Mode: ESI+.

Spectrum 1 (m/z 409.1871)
strong (>30%): 188.0701 [C11H10NO2+]
medium (5-30%): 146.0588 [C9H8NO+] 205.0957 [C11H13N2O2+] 145.0609 [C5H9N2O3+] 189.0764 [C9H9N4O+] 159.0933 245.1136 118.0649 [C8H8N+] 110.0711 [C5H8N3+] 206.1014 147.0634 130.0663
weak (<5%): 173.0812 109.0742 144.0793 [C10H10N+] 187.9877 334.1190 165.0633
Best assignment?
C22H25N4O4+; most likely C22H24N4O4 as [M+H]+. No structure assigned. Confidence 0.85. It comes off at 2.0 min.

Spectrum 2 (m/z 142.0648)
strong (>30%): 115.0533 [C9H7+ loss of HCN] 117.0582
medium (5-30%): 142.0665 91.0536 116.0621 [C9H8+•] 89.0369 103.0515 90.0468 140.0664
weak (<5%): 118.9457 118.0695 98.0696 128.0618 128.9484 129.0556 113.0348 126.9679 127.0545
What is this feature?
The ion is C10H8N+. A better scan would help confirm this. Confidence 0.96. It comes off at 2.0 min.

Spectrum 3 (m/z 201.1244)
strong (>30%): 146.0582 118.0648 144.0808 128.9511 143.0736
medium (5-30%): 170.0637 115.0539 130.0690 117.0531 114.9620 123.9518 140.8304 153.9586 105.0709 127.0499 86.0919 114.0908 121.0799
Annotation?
Tentative composition C9H17N2O3+. A better scan would help confirm this. Much of the strong signal is not assigned to this ion. It comes off at 2.1 min.

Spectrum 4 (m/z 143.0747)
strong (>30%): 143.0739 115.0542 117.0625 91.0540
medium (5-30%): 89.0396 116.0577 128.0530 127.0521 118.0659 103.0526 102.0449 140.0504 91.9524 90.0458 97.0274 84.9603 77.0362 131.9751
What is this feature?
Fragments with one fitting formula: 115.0542 C9H7+. It comes off at 2.1 min.

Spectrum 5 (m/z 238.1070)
strong (>30%): 132.0802 [C9H10N+ loss of C3H6O4] 192.1026 105.0687 [C8H9+ loss of C4H7NO4]
medium (5-30%): 133.0804 119.0728 [C8H9N+•] 130.0648 [C9H8N+ loss of C3H8O4] 178.0570 214.9364 111.0752 107.0490 [C7H7O+ loss of C5H9NO3] 160.0735 91.0476 201.9233
weak (<5%): 170.0612 113.9087 127.9797 183.9166 175.9199
What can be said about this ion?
C12H16NO4+; most likely C12H15NO4 as [M+H]+. No structure assigned. A better scan would help confirm this. Confidence 0.87. It comes off at 2.1 min.

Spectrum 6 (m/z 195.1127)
strong (>30%): 135.0433 [C8H7O2+ loss of C2H8N2] 98.0595 [C5H8NO+ loss of C5H7NO] 107.0478 195.1108 [precursor]
medium (5-30%): 188.9268 84.0789 167.1017 136.0449 91.0545 [C7H7+ loss of C3H8N2O2] 88.9512 102.9718 90.9460
weak (<5%): 118.9523 123.0924 121.0713 146.9762 110.0712 124.1135
Annotation?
The ion is C10H15N2O2+. A better scan would help confirm this. Confidence 0.97. It comes off at 2.2 min.

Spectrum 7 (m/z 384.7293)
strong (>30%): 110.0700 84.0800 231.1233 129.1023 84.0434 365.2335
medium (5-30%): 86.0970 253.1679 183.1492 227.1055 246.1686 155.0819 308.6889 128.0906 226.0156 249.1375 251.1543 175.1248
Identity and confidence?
Fragments with one fitting formula: 129.1023 C6H13N2O+, 110.0700 C5H8N3+, 86.0970 C5H12N+, 84.0800 C5H10N+, 84.0434 C4H6NO+. It comes off at 2.2 min.

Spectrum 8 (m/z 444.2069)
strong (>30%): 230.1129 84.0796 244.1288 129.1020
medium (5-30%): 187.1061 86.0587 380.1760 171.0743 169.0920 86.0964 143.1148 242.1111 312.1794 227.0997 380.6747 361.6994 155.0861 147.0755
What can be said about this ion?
Fragments with one fitting formula: 147.0755 C5H11N2O3+, 129.1020 C6H13N2O+, 86.0964 C5H12N+, 84.0796 C5H10N+. It comes off at 2.2 min.

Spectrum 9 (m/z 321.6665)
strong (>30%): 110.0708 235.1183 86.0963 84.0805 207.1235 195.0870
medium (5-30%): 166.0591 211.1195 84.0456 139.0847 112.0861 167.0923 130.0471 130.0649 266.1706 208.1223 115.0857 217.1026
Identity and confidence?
Fragments with one fitting formula: 115.0857 C5H11N2O+, 112.0861 C5H10N3+, 86.0963 C5H12N+, 84.0805 C5H10N+. It comes off at 2.2 min.

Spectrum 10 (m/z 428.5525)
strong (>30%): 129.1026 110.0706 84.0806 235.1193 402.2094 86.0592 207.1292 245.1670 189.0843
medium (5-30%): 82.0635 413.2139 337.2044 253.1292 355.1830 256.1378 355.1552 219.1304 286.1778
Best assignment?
Fragments with one fitting formula: 129.1026 C6H13N2O+, 110.0706 C5H8N3+, 86.0592 C4H8NO+, 84.0806 C5H10N+. It comes off at 2.2 min.

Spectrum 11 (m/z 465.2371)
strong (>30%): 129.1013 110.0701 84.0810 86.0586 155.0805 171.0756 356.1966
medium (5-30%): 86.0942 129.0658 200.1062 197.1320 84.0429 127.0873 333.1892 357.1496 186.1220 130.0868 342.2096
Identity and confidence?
Fragments with one fitting formula: 171.0756 C7H11N2O3+, 130.0868 C6H12NO2+, 110.0701 C5H8N3+, 84.0810 C5H10N+. It comes off at 2.2 min.

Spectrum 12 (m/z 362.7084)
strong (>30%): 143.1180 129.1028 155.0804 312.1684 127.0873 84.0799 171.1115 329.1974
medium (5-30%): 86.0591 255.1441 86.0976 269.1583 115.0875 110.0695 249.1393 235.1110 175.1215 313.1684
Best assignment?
Fragments with one fitting formula: 143.1180 C7H15N2O+, 86.0591 C4H8NO+, 84.0799 C5H10N+. It comes off at 2.2 min.

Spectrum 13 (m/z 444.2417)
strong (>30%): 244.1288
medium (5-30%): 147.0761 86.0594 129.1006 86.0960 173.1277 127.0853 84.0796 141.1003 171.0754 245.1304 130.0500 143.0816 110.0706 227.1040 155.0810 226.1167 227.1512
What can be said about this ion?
Fragments with one fitting formula: 171.0754 C7H11N2O3+, 130.0500 C5H8NO3+, 110.0706 C5H8N3+, 86.0960 C5H12N+, 86.0594 C4H8NO+, 84.0796 C5H10N+. It comes off at 2.2 min.

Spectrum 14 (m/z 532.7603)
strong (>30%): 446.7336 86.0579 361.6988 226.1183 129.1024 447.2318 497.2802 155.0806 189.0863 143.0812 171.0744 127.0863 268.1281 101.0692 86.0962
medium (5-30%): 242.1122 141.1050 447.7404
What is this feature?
Fragments with one fitting formula: 129.1024 C6H13N2O+, 86.0962 C5H12N+. It comes off at 2.3 min.

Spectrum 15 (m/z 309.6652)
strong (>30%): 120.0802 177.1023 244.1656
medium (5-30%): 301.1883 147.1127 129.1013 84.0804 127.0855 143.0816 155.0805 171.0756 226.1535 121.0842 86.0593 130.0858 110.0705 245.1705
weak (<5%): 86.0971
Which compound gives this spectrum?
Fragments with one fitting formula: 86.0593 C4H8NO+, 84.0804 C5H10N+. It comes off at 2.3 min.

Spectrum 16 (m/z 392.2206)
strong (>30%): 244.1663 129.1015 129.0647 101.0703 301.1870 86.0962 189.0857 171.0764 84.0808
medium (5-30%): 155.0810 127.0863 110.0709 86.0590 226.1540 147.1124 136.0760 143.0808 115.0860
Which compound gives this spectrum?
Formula candidates: C17H34N3O5S+ (100% of fragment height). Fragments with one fitting formula: 147.1124 C6H15N2O2+, 143.0808 C6H11N2O2+, 136.0760 C8H10NO+, 129.0647 C5H9N2O2+, 127.0863 C6H11N2O+, 115.0860 C5H11N2O+, 101.0703 C4H9N2O+, 86.0962 C5H12N+, 86.0590 C4H8NO+, 84.0808 C5H10N+. It comes off at 2.3 min.

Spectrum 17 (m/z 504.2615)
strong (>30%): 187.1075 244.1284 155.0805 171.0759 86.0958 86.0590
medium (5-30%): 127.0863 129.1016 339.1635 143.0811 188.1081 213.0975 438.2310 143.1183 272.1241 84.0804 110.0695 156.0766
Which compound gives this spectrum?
Fragments with one fitting formula: 143.1183 C7H15N2O+, 143.0811 C6H11N2O2+, 127.0863 C6H11N2O+, 86.0958 C5H12N+, 86.0590 C4H8NO+, 84.0804 C5H10N+. It comes off at 2.4 min.

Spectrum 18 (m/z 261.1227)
strong (>30%): 120.0801 [C8H10N+ loss of C6H7NO3] 107.0486 [C7H7O+ loss of C7H10N2O2] 136.0770 116.0701 [C5H10NO2+ loss of C9H7NO]
medium (5-30%): 84.0797 [C5H10N+ loss of C9H7NO3] 155.0802 [C7H11N2O2+ loss of C7H6O] 154.0738 [C7H10N2O2+•] 98.0591 [C5H8NO+ loss of C9H9NO2] 103.0561 113.0709 [C5H9N2O+ loss of C9H8O2] 261.1209 [precursor] 203.0833 162.1084 156.0844 233.1299 84.0437 [C4H6NO+ loss of C10H11NO2] 137.0775 102.0507
Identity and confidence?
[M+H]+ of C14H16N2O3; probably cyclo(tyrosyl-prolyl), O=C1NC(Cc2ccc(O)cc2)C(=O)N2CCCC12 or a near isomer. Class: Carboxylic acids and derivatives. Confidence 0.83. It comes off at 2.4 min.
Candidates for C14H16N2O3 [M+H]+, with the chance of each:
  cyclo(tyrosyl-prolyl), O=C1NC(Cc2ccc(O)cc2)C(=O)N2CCCC12, p=0.83
  O=C1NC2CCCN(C2=O)C1Cc1ccc(O)cc1, p=0.07
  something else, p=0.10

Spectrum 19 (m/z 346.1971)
strong (>30%): 86.0964 [C5H12N+] 201.1229 [C9H17N2O3+ loss of C6H11NO3] 129.1019 [C6H13N2O+] 132.1017 [C6H14NO2+] 247.1299 [C13H17N3O2+•] 110.0699 84.0798 [C5H10N+] 187.1095 [C11H13N3+•] 229.1215 [C13H15N3O+•]
medium (5-30%): 113.0698 [C5H9N2O+] 88.0376 209.0908 112.0839 183.1095 175.1150 212.0911 [C10H14NO4+ loss of C5H14N2O2] 197.1301 251.1492 [C11H23O6+ loss of C4H5N3]
What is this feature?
Tentative composition C15H28N3O6+. Confidence 0.74. It comes off at 2.4 min.
Candidates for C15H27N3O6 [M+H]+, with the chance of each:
  Leu-Asp-Val, CC(C)CC(N)C(=O)NC(CC(=O)O)C(=O)NC(C(=O)O)C(C)C, p=0.15
  Val-Asp-Ile, CCC(C)C(NC(=O)C(CC(=O)O)NC(=O)C(N)C(C)C)C(=O)O, p=0.06
  Val-Asp-Leu, CC(C)CC(NC(=O)C(CC(=O)O)NC(=O)C(N)C(C)C)C(=O)O, p=0.06
  CCCC(N)C(=O)NC(CC(=O)O)C(=O)NC(C(=O)O)C(C)CC (in silico), p=0.03
  something else, p=0.70

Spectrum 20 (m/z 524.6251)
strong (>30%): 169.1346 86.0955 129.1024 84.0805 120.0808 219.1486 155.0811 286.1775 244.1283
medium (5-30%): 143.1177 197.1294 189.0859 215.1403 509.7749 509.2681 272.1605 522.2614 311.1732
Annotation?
Fragments with one fitting formula: 143.1177 C7H15N2O+, 129.1024 C6H13N2O+, 120.0808 C8H10N+, 86.0955 C5H12N+, 84.0805 C5H10N+. It comes off at 2.4 min.

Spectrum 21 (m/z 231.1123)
strong (>30%): 158.0960 [C11H12N+ loss of C2H3NO2]
medium (5-30%): 130.0648 [C9H8N+ loss of C4H7NO2] 168.0796 [C12H10N+ loss of CH5NO2] 159.0983 125.0716 143.0742 212.0380 146.0581 118.0651 [C8H8N+ loss of C5H7NO2] 144.0782 153.1028 157.0880 154.0668 188.0699 [C11H10NO2+ loss of C2H5N] 156.0822 170.0937 214.0884 167.0708
What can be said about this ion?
[M+H]+ of C13H14N2O2; probably Tetrahydroharman-3-carboxylic acid, CC1NC(C(=O)O)Cc2c1[nH]c1ccccc21 or a near isomer. A better scan would help confirm this. Confidence 0.72. It comes off at 2.4 min.
Candidates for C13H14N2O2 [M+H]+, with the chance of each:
  Tetrahydroharman-3-carboxylic acid, CC1NC(C(=O)O)Cc2c1[nH]c1ccccc21, p=0.48
  CC1c2c([nH]c3ccccc23)CNC1C(=O)O, p=0.04
  CC1NCC(C(=O)O)c2c1[nH]c1ccccc21, p=0.04
  something else, p=0.44

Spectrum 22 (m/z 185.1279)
strong (>30%): 86.0956 [C5H12N+ loss of C4H5NO2] 112.1119 [C7H14N+ loss of C2H3NO2]
medium (5-30%): 113.0350 [C4H5N2O2+ loss of C5H12] 128.0593 113.9621 97.0628 140.1070 [C8H14NO+ loss of CH3NO] 114.0905 [C6H12NO+ loss of C3H5NO] 100.9286 142.0679 181.9583 98.0204 84.0804 [C5H10N+ loss of C4H7NO2] 98.9693 100.9566 110.0591 [C6H8NO+ loss of C3H9NO] 139.1221 [C8H15N2+ loss of CH2O2] 185.1254
What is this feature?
Tentative composition C9H17N2O2+. Class: Carboxylic acids and derivatives. Confidence 0.58. It comes off at 2.4 min.

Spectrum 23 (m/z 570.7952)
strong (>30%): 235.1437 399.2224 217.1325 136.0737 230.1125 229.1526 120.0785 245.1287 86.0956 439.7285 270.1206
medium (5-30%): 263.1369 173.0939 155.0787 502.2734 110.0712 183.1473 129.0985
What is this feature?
Fragments with one fitting formula: 86.0956 C5H12N+. It comes off at 2.6 min.

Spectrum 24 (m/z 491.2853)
strong (>30%): 229.1539 [C11H21N2O3+] 136.0757 [C8H10NO+]
medium (5-30%): 155.0795 263.1386 [C14H19N2O3+] 235.1456 233.1320 [C18H17+] 84.0793 86.0960 [C5H12N+] 230.1603 127.0845 320.1584 [C16H22N3O4+ loss of C9H17NO2] 120.0796 [C8H10N+] 188.0693 [C11H10NO2+] 182.0798 [C9H12NO3+] 226.1208 197.1257 264.1439 378.1989 [C19H28N3O5+ loss of C6H11NO]
What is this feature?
Tentative composition C25H39N4O6+. Confidence 0.59. It comes off at 2.6 min.
Candidates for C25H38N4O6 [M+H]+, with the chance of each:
  tyrosyl-l-valyl-l-prolyl-l-leucine, CC(C)CC(NC(=O)C1CCCN1C(=O)C(NC(=O)C(N)Cc1ccc(O)cc1)C(C)C)C(=O)O, p=0.34
  something else, p=0.66

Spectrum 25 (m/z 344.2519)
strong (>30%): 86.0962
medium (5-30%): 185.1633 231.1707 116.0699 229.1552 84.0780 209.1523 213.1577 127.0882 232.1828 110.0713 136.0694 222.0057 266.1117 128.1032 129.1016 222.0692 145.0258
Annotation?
Fragments with one fitting formula: 116.0699 C5H10NO2+, 86.0962 C5H12N+. It comes off at 2.6 min.

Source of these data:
Source: Cutibacterium acnes
Acquired on: maXis
Extract: methanol
Medium: fecal culture medium with bile salts
Time: 72 h anaerobic incubation
Material: bacterial culture
Method: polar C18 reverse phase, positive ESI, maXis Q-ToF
Strain: Propionibacterium acnes HL036PA2
Title: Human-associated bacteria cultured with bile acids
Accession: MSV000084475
